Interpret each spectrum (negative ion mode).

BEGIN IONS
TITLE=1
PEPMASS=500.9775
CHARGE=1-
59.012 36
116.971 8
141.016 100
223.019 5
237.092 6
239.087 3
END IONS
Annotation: Reads as salt cluster ion (C12H18O12Na3K2-). Eluted at 0.3 min. CE 32.5.

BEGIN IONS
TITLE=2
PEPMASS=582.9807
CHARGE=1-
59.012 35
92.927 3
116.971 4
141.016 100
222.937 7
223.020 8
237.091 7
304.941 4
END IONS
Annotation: Reads as salt cluster ion (C12H21O16PNa4K-). Eluted at 0.3 min. CE 32.5.

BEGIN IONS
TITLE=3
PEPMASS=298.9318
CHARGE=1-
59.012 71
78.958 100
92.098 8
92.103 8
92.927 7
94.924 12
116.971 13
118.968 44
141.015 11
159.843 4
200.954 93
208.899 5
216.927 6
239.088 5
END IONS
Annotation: Likely inorganic or metal-containing ion. Eluted at 0.3 min. CE 32.5.

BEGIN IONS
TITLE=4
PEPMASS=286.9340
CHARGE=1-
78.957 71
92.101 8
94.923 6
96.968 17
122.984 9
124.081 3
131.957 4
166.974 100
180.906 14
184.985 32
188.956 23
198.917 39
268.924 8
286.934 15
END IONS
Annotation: Ion formula C3H6NaO10P2-; adduct and structure open. Another ion of the same compound would help confirm this. Eluted at 0.3 min. CE 32.5.

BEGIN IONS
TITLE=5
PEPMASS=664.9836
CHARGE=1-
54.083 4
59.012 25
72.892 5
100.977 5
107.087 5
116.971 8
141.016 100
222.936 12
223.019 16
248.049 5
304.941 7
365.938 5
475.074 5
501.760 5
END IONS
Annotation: Reads as salt cluster ion (C14H24O18PNa5K-). Eluted at 0.3 min. CE 32.5.

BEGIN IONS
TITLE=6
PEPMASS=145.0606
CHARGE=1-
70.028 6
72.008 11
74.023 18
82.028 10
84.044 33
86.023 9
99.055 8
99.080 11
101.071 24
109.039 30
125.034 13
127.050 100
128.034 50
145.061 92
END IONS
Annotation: Losses from the precursor: NH3 to 128.034, H2O to 127.050, 2 H2O to 109.039, CO2 to 101.071. Eluted at 0.3 min. CE 32.5.

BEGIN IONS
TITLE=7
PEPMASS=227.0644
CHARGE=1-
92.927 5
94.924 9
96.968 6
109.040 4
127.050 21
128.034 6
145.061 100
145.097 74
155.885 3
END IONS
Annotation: Not annotated. Eluted at 0.3 min. CE 32.5.

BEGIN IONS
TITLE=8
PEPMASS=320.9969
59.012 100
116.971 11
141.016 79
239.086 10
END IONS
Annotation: Reads as salt cluster ion (C8H12O8Na2K-). Eluted at 0.3 min. CE 32.5.

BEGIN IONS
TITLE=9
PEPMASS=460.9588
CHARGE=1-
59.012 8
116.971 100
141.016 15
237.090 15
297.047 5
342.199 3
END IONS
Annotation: Likely inorganic or metal-containing ion. Eluted at 0.4 min. CE 32.5.

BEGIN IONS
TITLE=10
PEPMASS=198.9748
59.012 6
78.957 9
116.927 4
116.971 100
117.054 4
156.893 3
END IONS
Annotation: Likely inorganic or metal-containing ion. Eluted at 0.4 min. CE 32.5.

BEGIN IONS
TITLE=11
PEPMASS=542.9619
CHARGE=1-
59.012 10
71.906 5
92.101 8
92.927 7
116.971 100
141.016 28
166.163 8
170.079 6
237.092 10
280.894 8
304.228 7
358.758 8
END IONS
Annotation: Likely inorganic or metal-containing ion. Eluted at 0.4 min. CE 32.5.

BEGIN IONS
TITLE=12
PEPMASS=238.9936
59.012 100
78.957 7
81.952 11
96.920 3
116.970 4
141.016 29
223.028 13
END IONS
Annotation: Reads as salt cluster ion (C4H9O8PNa-). The spectrum may be mixed. Eluted at 0.4 min. CE 32.5.

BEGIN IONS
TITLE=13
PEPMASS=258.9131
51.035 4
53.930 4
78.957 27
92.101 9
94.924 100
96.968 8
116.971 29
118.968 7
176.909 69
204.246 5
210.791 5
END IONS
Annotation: Likely inorganic or metal-containing ion. The spectrum may be mixed. Eluted at 0.4 min. CE 32.5.

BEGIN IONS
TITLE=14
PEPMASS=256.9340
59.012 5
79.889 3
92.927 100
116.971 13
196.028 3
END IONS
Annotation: Likely inorganic or metal-containing ion. A better scan would help confirm this. Eluted at 0.4 min. CE 32.5.

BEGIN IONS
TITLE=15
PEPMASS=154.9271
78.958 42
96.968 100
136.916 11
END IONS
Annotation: Likely inorganic or metal-containing ion. Eluted at 0.4 min. CE 32.5.

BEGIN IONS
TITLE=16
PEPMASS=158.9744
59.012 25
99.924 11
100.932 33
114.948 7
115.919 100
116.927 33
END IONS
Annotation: Likely inorganic or metal-containing ion. The spectrum may be mixed. Eluted at 0.4 min. CE 32.5.

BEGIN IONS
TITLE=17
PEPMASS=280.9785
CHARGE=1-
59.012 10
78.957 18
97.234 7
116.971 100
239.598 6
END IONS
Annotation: Reads as salt cluster ion (C6H9O6ClNa3-). Eluted at 0.4 min. CE 32.5.

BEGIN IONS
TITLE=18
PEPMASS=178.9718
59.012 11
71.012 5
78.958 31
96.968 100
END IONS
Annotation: Reads as salt cluster ion (C2H5O6PNa-). Eluted at 0.4 min. CE 32.5.

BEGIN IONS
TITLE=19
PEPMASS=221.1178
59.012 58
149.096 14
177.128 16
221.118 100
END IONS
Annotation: C13H17O3-; most likely C13H18O3 as [M-H]-. No structure assigned. Eluted at 0.5 min. CE 32.5.

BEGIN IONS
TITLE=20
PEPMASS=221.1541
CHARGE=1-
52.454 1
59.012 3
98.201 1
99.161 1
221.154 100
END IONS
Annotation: Ion formula C14H21O2-; adduct and structure open. Possibly formed in the source. Eluted at 1.0 min. CE 32.5.

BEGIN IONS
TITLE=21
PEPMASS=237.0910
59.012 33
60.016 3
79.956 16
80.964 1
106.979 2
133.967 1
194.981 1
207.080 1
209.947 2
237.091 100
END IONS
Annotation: Likely 4-(2-Hydroxyethyl)-1-piperazineethanesulfonic acid, O=S(=O)(O)CCN1CCN(CCO)CC1 (C8H18N2O4S, [M-H]-). Eluted at 1.1 min. CE 32.5.

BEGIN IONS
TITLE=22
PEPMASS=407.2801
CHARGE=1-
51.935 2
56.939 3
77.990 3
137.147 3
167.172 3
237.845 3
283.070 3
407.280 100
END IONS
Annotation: Ion formula probably C24H39O5-. Eluted at 1.2 min. CE 32.5.

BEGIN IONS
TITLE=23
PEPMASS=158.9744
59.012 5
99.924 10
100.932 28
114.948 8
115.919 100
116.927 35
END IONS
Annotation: Likely inorganic or metal-containing ion. Eluted at 1.2 min. CE 32.5.

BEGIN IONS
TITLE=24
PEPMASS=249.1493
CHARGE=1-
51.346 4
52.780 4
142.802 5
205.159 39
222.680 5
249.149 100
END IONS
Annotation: Ion formula C15H21O3-; adduct and structure open. A better scan would help confirm this. Eluted at 1.3 min. CE 32.5.
Assigned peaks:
205.159: C14H21O- (loss of CO2)
249.149: C15H21O3- precursor

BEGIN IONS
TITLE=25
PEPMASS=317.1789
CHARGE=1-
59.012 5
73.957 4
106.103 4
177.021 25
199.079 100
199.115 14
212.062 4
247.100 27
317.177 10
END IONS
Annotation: Tentative formulas, best first: C16H29O4S- (59% of fragment height). If right, neutral C16H30O4S, [M-H]-. Assuming C16H29O4S-: peaks explained: 247.100 C11H19O4S-, 199.115 C11H19OS-, 199.079 C10H15O2S-, 177.021 C6H9O4S-. Eluted at 1.4 min. CE 32.5.

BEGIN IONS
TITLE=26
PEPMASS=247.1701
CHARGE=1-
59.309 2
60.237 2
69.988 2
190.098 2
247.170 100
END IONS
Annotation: Ion formula C16H23O2-; adduct and structure open. A better scan would help confirm this. Eluted at 1.5 min. CE 32.5.

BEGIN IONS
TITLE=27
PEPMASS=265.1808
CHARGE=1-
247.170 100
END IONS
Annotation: C16H25O3-; most likely C16H26O3 as [M-H]-. No structure assigned. Eluted at 1.5 min. CE 32.5.
Ranked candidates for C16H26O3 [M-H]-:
1-(3,5-ditert-butyl-4-hydroxyphenyl)ethane-1,2-diol, CC(C)(C)c1cc(C(O)CO)cc(C(C)(C)C)c1O (0.19)
other (0.81)
Assigned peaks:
247.170: C16H23O2- (loss of H2O)

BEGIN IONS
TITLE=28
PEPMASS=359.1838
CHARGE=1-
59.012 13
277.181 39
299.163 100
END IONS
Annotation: Ion formula probably C19H28NaO5-. Another ion of the same compound would help confirm this. Eluted at 1.5 min. CE 32.5.

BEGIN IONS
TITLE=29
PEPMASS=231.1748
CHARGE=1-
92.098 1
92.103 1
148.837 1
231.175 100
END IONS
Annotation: Ion formula C16H23O-; adduct and structure open. Possibly formed in the source. Eluted at 1.5 min. CE 32.5.

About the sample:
Organism or sample type: Homo sapiens
MS platform: Thermo Q Exactive Orbitrap
Run details: method: lipidomics, negative mode; material: cultured CD34+-derived reticulocytes; extract: MeOH:MeCN:H2O (5:3:2)
Dataset: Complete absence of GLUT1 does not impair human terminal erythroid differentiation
